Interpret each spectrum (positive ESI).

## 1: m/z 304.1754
56.9656 57
69.0341 88 C4H5O+ from *C(=O)C(=C)C
113.0599 999 C6H9O2+ from *CCOC(=O)C(=C)C
114.0632 69
126.0218 37
163.9686 108
181.9794 352
197.9516 141
199.9898 122
208.8828 55
252.8895 38
256.9004 40
261.9453 86
264.8960 41
270.9141 40
272.9045 48
279.9558 177
280.8841 44
Identity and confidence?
[M+NH4]+ of C14H22O6, probably C=C(C)C(=O)OCCOCCOCCOC(=O)C(=C)C. (p = 0.71). RT 0.5 min.
Ranked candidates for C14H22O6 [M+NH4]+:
0.71 C=C(C)C(=O)OCCOCCOCCOC(=O)C(=C)C
0.29 other

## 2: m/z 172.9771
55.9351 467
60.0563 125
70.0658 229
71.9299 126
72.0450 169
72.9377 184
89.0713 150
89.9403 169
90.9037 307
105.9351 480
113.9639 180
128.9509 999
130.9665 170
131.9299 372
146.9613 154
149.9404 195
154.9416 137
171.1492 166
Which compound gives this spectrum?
Likely inorganic or metal-containing ion. (p = 0.80). RT 0.5 min.

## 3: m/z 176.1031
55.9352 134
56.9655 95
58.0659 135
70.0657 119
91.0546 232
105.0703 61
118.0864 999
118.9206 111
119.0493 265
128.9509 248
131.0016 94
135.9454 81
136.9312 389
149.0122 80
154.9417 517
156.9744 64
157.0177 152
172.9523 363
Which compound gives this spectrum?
Ion formula C6H14N3O3+; adduct and structure open. A better scan would help confirm this. Some main peaks are unassigned, so the spectrum may be mixed. RT 0.5 min.

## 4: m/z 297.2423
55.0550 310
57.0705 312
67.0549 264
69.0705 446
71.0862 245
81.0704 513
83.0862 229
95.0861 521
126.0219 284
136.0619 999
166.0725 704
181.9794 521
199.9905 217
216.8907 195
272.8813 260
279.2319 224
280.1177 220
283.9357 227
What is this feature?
Ion formula C18H33O3+; adduct and structure open. A better scan would help confirm this. Some main peaks are unassigned, so the spectrum may be mixed. RT 0.5 min.

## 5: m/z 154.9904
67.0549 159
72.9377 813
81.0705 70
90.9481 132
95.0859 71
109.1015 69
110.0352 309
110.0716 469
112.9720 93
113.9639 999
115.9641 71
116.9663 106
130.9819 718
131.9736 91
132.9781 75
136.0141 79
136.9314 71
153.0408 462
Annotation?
Likely iron adduct ion: FeC4H7N2O+. A better scan would help confirm this. (p = 0.92). RT 0.5 min.

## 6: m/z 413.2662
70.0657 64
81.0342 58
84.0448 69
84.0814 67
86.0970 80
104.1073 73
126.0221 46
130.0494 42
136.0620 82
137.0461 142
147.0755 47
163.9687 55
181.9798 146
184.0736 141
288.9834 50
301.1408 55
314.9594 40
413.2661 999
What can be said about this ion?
By mass alone: 137.0461 C5H5N4O+, 136.0620 C5H6N5+, 104.1073 C5H14NO+, 86.0970 C5H12N+, 84.0814 C5H10N+, 84.0448 C4H6NO+, 81.0342 C5H5O+, 70.0657 C4H8N+. Possible markers: 136.0620 (protonated adenine), 104.1073 (choline), 84.0814 (lysine or pipecolate immonium). RT 0.5 min.

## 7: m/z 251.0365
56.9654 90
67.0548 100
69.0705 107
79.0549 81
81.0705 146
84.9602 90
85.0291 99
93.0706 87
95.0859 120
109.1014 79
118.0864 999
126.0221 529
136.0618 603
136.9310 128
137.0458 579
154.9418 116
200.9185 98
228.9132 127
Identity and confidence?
Ion formula probably C4H15N2O6S2+. This ion alone may not settle the call. RT 0.5 min.

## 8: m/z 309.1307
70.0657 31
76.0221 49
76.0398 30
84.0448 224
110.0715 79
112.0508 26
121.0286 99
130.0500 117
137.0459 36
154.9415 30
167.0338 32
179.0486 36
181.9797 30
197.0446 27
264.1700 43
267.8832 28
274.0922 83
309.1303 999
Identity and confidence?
By mass alone: 130.0500 C5H8NO3+, 112.0508 C4H6N3O+, 110.0715 C5H8N3+, 84.0448 C4H6NO+, 76.0398 C2H6NO2+, 70.0657 C4H8N+. Possible markers: 110.0715 (histidine immonium), 84.0448 (glutamate or glutamine fragment). RT 0.5 min.

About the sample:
Sample origin: Mus musculus
Mass spectrometer: Q Exactive
Study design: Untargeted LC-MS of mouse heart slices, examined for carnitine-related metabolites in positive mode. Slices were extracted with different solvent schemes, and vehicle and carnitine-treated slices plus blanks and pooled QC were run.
Extract: methanol-water (1:1)
Material: heart slices
Method: C8 column, positive mode, Q Exactive
Latitude and longitude as deposited: 35.19 N, 97.44 W
Project: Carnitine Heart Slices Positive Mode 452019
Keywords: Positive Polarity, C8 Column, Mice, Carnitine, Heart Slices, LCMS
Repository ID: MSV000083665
